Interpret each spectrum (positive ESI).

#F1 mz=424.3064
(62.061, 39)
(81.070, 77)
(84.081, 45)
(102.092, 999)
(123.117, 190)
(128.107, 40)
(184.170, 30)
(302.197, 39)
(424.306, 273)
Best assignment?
Likely formula C24H41NO5 ([M+H]+, ion C24H42NO5+). Retention time: 3.3 min.
Annotated peaks: 81.070 C6H9+; 84.081 C5H10N+; 102.092 C5H12NO+; 123.117 C9H15+; 128.107 C7H14NO+; 424.306 C24H42NO5+ (precursor)

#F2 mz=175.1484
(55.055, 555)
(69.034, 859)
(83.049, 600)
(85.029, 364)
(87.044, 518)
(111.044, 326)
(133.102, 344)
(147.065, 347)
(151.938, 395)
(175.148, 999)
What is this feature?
Ion formula probably C13H19+. Possibly formed in the source. Much of the strong signal is not assigned to this ion. Retention time: 3.3 min.

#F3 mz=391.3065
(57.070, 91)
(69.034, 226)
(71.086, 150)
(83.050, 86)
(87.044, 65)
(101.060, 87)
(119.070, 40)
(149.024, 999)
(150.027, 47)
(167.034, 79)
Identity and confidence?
Ion formula probably C21H43O6+. This scan alone may not settle the call. Retention time: 3.3 min.

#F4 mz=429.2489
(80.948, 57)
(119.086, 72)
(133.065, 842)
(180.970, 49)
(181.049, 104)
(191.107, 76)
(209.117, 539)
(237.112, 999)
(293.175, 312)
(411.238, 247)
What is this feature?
Ion formula probably C22H37O8+. Retention time: 3.3 min.
Annotated peaks: 119.086 C9H11+; 133.065 C9H9O+; 181.049 C9H9O4+; 191.107 C12H15O2+; 209.117 C12H17O3+; 237.112 C13H17O4+; 293.175 C17H25O4+; 411.238 C22H35O7+ loss of H2O

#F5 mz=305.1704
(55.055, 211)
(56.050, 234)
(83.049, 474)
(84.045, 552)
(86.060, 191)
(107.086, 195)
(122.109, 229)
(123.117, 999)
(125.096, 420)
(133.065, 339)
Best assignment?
Ion formula probably C16H26NaO4+. This scan alone may not settle the call. Retention time: 3.3 min.
Annotated peaks: 55.055 C4H7+; 83.049 C5H7O+; 107.086 C8H11+; 123.117 C9H15+; 125.096 C8H13O+; 133.065 C9H9O+

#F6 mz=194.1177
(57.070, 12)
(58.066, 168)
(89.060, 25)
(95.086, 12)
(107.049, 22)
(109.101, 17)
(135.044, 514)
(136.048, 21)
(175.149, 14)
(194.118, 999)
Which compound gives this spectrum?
Likely formula C11H16NO2 ([M]+, ion C11H16NO2+). Retention time: 3.4 min.
Annotated peaks: 58.066 C3H8N+; 107.049 C7H7O+ loss of C4H9NO; 135.044 C8H7O2+ loss of C3H9N; 194.118 C11H16NO2+ (precursor)
Structure candidates for C11H16NO2 [M]+, most likely first: (4-carboxyphenyl)methyl-trimethylazanium, C[N+](C)(C)Cc1ccc(C(=O)O)cc1 (57%); (3-carboxyphenyl)methyl-trimethylazanium, C[N+](C)(C)Cc1cccc(C(=O)O)c1 (6%); other (37%)

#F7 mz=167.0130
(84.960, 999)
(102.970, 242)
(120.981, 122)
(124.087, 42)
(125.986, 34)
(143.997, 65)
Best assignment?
Likely inorganic or metal-containing ion. Retention time: 3.4 min.

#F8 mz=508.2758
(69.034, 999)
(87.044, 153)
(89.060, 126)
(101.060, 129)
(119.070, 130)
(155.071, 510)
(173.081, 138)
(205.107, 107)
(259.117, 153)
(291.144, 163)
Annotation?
Ion formula probably C23H42NO11+. Retention time: 3.4 min.
Annotated peaks: 69.034 C4H5O+; 87.044 C4H7O2+; 89.060 C4H9O2+; 101.060 C5H9O2+; 119.070 C5H11O3+; 155.071 C8H11O3+; 173.081 C8H13O4+; 205.107 C9H17O5+; 259.117 C12H19O6+; 291.144 C13H23O7+
Structure candidates for C23H38O11 [M+NH4]+, most likely first: CCOC(=O)CC(C)OC(=O)CC(C)OC(=O)CC(C)OC(=O)CC(C)OC(=O)CC(C)OC (in silico) (13%); other (87%)

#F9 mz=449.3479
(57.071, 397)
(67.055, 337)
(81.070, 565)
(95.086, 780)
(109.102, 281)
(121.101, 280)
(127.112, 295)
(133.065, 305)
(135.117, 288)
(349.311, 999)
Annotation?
Formula candidates: C24H49O7+ (93% of fragment height); C25H45N4O3+ (96% of fragment height). The first would be C24H48O7 as [M+H]+. Under C24H49O7+: peaks explained: 349.311 C23H41O2+, 135.117 C10H15+, 133.065 C9H9O+, 127.112 C8H15O+, 121.101 C9H13+, 109.102 C8H13+, 95.086 C7H11+, 81.070 C6H9+, 67.055 C5H7+, 57.071 C4H9+. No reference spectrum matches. Retention time: 3.4 min.

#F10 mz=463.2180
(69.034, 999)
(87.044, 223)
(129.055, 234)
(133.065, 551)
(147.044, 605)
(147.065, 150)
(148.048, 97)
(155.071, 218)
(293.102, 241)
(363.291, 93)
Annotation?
Likely formula C21H34O11 ([M+H]+, ion C21H35O11+). Likely class: Carboxylic acids and derivatives. This scan alone may not settle the call. Retention time: 3.4 min.
Annotated peaks: 69.034 C4H5O+; 87.044 C4H7O2+; 129.055 C6H9O3+; 133.065 C9H9O+; 147.044 C9H7O2+; 147.065 C6H11O4+; 155.071 C8H11O3+
Structure candidates for C21H34O11 [M+H]+, most likely first: COC(=O)CC(C)OC(=O)CC(C)OC(=O)CC(C)OC(=O)CC(C)OC(=O)CC(C)O (in silico) (17%); other (83%)

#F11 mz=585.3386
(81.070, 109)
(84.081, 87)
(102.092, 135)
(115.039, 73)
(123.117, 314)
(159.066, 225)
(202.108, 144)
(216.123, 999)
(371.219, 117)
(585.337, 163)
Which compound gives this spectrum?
Ion formula probably C29H49N2O10+. Retention time: 3.5 min.
Annotated peaks: 81.070 C6H9+; 84.081 C5H10N+; 102.092 C5H12NO+; 115.039 C5H7O3+; 123.117 C9H15+; 159.066 C7H11O4+; 202.108 C9H16NO4+; 216.123 C10H18NO4+; 371.219 C18H31N2O6+; 585.337 C29H49N2O10+ (precursor)

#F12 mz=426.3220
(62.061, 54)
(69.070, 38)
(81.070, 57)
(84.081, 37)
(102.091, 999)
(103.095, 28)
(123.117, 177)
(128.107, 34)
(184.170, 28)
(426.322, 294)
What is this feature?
Likely formula C24H43NO5 ([M+H]+, ion C24H44NO5+). Retention time: 3.5 min.
Annotated peaks: 62.061 C2H8NO+; 81.070 C6H9+; 102.091 C5H12NO+; 123.117 C9H15+; 426.322 C24H44NO5+ (precursor)

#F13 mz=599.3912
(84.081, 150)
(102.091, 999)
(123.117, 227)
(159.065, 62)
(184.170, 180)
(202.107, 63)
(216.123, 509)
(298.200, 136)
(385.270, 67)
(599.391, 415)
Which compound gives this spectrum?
Fragments with one fitting formula: 123.117 C9H15+, 84.081 C5H10N+. Often a marker: 84.081 (lysine or pipecolate immonium); isomers are possible. No confident formula. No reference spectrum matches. Retention time: 3.5 min.

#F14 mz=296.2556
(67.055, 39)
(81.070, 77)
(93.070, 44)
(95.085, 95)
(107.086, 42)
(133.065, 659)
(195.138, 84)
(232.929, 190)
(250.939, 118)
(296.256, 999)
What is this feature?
Fragments with one fitting formula: 95.085 C7H11+, 93.070 C7H9+, 81.070 C6H9+, 67.055 C5H7+. No confident formula. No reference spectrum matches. Retention time: 3.5 min.

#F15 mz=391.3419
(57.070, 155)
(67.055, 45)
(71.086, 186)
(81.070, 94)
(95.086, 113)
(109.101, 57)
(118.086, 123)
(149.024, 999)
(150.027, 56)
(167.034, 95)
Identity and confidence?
Ion formula probably C22H47O5+. The call may need more than this one scan. Retention time: 3.5 min.

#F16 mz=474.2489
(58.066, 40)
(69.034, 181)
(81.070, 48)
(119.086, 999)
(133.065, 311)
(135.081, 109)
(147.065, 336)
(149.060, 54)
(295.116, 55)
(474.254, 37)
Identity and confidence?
Formula candidates: C26H36NO7+ (93% of fragment height). Under C26H36NO7+: assigned ions: 295.116 C15H19O6+, 149.060 C9H9O2+, 147.065 C6H11O4+, 135.081 C9H11O+, 133.065 C9H9O+, 119.086 C9H11+, 81.070 C6H9+, 69.034 C4H5O+. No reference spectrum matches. Retention time: 3.5 min.

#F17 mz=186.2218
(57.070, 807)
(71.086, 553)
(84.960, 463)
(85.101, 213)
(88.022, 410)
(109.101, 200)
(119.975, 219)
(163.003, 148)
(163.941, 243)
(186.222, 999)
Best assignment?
Composition C12H28N+; not identified further. This scan alone may not settle the call. Retention time: 3.5 min.

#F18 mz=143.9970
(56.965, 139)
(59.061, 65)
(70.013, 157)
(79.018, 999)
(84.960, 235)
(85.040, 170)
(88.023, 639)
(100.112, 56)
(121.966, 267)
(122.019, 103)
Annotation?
Fragments with one fitting formula: 79.018 C5H3O+. No confident formula. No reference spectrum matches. Retention time: 3.5 min.

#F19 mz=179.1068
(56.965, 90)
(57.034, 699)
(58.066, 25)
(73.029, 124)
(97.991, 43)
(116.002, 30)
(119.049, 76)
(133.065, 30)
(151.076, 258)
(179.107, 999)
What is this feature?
Likely formula C11H14O2 ([M+H]+, ion C11H15O2+). Retention time: 3.6 min.
Annotated peaks: 57.034 C3H5O+; 73.029 C3H5O2+; 119.049 C8H7O+ loss of C3H8O; 133.065 C9H9O+ loss of C2H6O; 151.076 C9H11O2+ loss of C2H4; 179.107 C11H15O2+ (precursor)
Structure candidates for C11H14O2 [M+H]+, most likely first: 1-(4-ethoxyphenyl)propan-1-one, CCOc1ccc(C(=O)CC)cc1 (10%); other (90%)

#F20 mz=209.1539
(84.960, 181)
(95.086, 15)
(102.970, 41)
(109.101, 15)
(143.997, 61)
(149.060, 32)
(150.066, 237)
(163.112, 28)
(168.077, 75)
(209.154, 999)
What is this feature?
Composition C13H21O2+; not identified further. This scan alone may not settle the call. Retention time: 3.6 min.

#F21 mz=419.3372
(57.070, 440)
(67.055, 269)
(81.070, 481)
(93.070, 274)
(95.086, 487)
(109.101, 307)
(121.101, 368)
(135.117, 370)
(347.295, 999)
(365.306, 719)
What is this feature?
Precursor loses 3 H2O to 365.306. Formula candidates: C23H47O6+ (100% of fragment height). The first would be C23H46O6 as [M+H]+. Under C23H47O6+: fragment formulas: 365.306 C23H41O3+, 347.295 C23H39O2+, 135.117 C10H15+, 121.101 C9H13+, 109.101 C8H13+, 95.086 C7H11+, 93.070 C7H9+, 81.070 C6H9+, 67.055 C5H7+, 57.070 C4H9+. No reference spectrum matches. Retention time: 3.6 min.

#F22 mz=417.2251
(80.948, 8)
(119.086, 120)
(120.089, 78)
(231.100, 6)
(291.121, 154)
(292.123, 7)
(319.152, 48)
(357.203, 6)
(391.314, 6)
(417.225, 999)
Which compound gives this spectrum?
Ion formula probably C22H34NaO6+. This scan alone may not settle the call. Retention time: 3.6 min.
Annotated peaks: 119.086 C9H11+; 291.121 C14H20NaO5+; 319.152 C16H24NaO5+ loss of C6H10O; 417.225 C22H34NaO6+ (precursor)

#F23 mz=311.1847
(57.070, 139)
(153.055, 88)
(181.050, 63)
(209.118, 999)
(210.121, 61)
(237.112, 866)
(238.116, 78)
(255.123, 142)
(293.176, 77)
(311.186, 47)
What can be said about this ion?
Likely formula C17H26O5 ([M+H]+, ion C17H27O5+). Retention time: 3.6 min.
Annotated peaks: 57.070 C4H9+; 153.055 C8H9O3+; 181.050 C9H9O4+; 209.118 C12H17O3+; 237.112 C13H17O4+ loss of C4H10O; 255.123 C13H19O5+ loss of C4H8; 293.176 C17H25O4+ loss of H2O; 311.186 C17H27O5+ (precursor)

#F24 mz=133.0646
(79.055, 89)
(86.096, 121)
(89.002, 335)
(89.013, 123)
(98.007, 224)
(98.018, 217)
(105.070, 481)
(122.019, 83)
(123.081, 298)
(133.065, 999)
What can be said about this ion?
Precursor loses CO to 105.070. Fragments with one fitting formula: 105.070 C8H9+, 86.096 C5H12N+, 79.055 C6H7+. Often a marker: 86.096 (leucine or isoleucine immonium); isomers are possible. No confident formula. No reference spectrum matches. Retention time: 3.7 min.

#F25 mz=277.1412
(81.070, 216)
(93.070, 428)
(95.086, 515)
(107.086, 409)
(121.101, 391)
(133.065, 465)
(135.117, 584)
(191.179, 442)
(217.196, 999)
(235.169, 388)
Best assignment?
Likely formula C14H22O4 ([M+Na]+, ion C14H22NaO4+). This ion alone may not settle the call. Retention time: 3.7 min.
Annotated peaks: 81.070 C6H9+; 93.070 C7H9+; 95.086 C7H11+; 107.086 C8H11+; 121.101 C9H13+; 133.065 C9H9O+; 135.117 C10H15+

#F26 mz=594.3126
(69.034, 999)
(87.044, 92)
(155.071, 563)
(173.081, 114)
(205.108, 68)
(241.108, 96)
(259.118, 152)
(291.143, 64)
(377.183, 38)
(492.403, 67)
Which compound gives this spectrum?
Likely formula C27H44O13 ([M+NH4]+, ion C27H48NO13+). Retention time: 3.7 min.
Annotated peaks: 69.034 C4H5O+; 87.044 C4H7O2+; 155.071 C8H11O3+; 173.081 C8H13O4+; 205.108 C9H17O5+; 241.108 C12H17O5+; 259.118 C12H19O6+; 291.143 C13H23O7+
Structure candidates for C27H44O13 [M+NH4]+, most likely first: CC(O)CC(=O)OC(C)CC(=O)OC(C)CC(=O)OC(C)CC(=O)OC(C)CC(=O)OC(C)CC(=O)OC(C)C (in silico) (12%); CCOC(=O)CC(C)OC(=O)CC(C)OC(=O)CC(C)OC(=O)CC(C)OC(=O)CC(C)OC(=O)CC(C)OC (in silico) (7%); other (81%)

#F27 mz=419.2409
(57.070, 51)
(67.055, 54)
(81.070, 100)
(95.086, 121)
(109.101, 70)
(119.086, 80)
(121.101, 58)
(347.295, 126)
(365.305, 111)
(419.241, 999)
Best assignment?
Likely formula C22H36O6 ([M+Na]+, ion C22H36NaO6+). This scan alone may not settle the call. Retention time: 3.7 min.
Annotated peaks: 57.070 C4H9+; 67.055 C5H7+; 81.070 C6H9+; 95.086 C7H11+; 109.101 C8H13+; 119.086 C9H11+; 121.101 C9H13+; 419.241 C22H36NaO6+ (precursor)

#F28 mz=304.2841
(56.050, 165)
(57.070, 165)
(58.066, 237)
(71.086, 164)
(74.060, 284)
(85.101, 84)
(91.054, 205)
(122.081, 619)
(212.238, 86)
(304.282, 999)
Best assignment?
Formula candidates: C17H38NO3+ (90% of fragment height). Under C17H38NO3+: fragments: 212.238 C14H30N+, 122.081 C4H12NO3+, 91.054 C7H7+, 85.101 C6H13+, 74.060 C3H8NO+, 71.086 C5H11+, 58.066 C3H8N+, 57.070 C4H9+, 56.050 C3H6N+. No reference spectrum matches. Retention time: 3.7 min.

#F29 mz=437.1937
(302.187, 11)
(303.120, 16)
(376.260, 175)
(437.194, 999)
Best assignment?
Composition C24H30NaO6+; not identified further. This scan alone may not settle the call. Retention time: 3.7 min.

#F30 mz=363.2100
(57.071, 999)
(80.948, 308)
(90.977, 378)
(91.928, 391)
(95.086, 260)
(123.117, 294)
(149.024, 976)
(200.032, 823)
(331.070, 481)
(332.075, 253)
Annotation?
Fragments with one fitting formula: 123.117 C9H15+, 95.086 C7H11+, 57.071 C4H9+. No confident formula. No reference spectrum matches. Retention time: 3.7 min.

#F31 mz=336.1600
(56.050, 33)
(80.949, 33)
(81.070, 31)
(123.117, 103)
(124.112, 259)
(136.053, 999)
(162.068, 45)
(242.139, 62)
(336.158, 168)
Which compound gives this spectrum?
Fragments with one fitting formula: 124.112 C8H14N+, 123.117 C9H15+. No confident formula. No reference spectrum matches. Retention time: 3.8 min.

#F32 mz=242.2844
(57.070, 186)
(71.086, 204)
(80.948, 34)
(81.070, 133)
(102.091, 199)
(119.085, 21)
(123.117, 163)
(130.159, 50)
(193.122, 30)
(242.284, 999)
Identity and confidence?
Composition C16H36N+; not identified further. Retention time: 3.8 min.

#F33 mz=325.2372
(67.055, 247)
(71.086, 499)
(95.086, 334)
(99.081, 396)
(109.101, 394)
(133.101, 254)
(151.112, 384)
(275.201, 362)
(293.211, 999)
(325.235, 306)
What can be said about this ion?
A weak lead: FA 18:3;O2 methyl ester, C19H32O4, [M+H]+. Retention time: 3.8 min.
Annotated peaks: 67.055 C5H7+; 71.086 C5H11+; 95.086 C7H11+; 99.081 C6H11O+; 109.101 C8H13+; 133.101 C10H13+; 151.112 C10H15O+; 275.201 C18H27O2+ loss of CH6O2; 293.211 C18H29O3+ loss of CH4O; 325.235 C19H33O4+ (precursor)

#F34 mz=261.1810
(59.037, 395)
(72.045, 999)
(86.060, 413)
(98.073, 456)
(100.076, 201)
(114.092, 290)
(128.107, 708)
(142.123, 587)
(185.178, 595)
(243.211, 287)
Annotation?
Likely formula C12H24N2O4 ([M+H]+, ion C12H25N2O4+). Retention time: 3.8 min.
Annotated peaks: 72.045 C3H6NO+; 86.060 C4H8NO+; 100.076 C5H10NO+; 114.092 C6H12NO+; 128.107 C7H14NO+; 142.123 C8H16NO+

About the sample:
Source given for the study: environmental samples
Mass spectrometer: Q Exactive
Study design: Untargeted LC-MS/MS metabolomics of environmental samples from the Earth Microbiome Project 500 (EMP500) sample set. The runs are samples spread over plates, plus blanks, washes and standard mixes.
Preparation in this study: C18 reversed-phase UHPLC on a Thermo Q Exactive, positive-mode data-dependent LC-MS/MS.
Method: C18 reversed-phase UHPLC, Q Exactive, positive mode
Title: EMP 500 Metabolomics
